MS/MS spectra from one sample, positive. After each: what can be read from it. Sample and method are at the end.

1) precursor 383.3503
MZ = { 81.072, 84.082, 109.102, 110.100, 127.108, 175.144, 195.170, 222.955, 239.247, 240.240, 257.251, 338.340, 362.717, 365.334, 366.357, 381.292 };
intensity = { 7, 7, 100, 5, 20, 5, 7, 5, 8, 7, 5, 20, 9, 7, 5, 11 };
Ion formula C24H47O3+; adduct and structure open. A better scan would help confirm this. Elutes at 462 s.
Peak assignments: 109.102 = C8H13+

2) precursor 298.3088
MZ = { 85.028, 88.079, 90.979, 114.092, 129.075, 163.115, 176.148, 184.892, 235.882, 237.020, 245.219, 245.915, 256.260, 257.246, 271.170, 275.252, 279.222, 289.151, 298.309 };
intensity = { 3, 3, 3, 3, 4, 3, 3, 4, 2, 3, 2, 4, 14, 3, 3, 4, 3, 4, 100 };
Ion formula C19H40NO+; adduct and structure open. A better scan would help confirm this. Elutes at 470 s.

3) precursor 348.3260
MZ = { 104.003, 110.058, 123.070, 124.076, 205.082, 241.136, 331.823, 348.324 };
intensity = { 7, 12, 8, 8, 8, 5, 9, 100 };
Ion formula probably C21H43NNaO+. This ion alone may not settle the call. Elutes at 484 s.

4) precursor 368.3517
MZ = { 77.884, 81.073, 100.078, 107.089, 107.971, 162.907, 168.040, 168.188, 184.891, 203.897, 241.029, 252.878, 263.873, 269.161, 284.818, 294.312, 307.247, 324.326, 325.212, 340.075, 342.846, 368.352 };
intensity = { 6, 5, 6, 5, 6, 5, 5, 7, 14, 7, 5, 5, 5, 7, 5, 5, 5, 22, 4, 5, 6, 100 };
Ion formula probably C23H46NO2+. Elutes at 498 s.

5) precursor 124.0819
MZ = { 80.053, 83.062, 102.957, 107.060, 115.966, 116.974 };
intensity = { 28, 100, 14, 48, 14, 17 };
Formula: undetermined. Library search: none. Elutes at 526 s.

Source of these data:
Sample origin: Homo sapiens
Mass spectrometer: impact
This injection: material: feces; time: day 0; method: C18 reverse phase, ESI positive, Maxis Impact HD; clinical group: healthy; extract: ethanol-water (9:1)
Data set: Malawi Legume Study
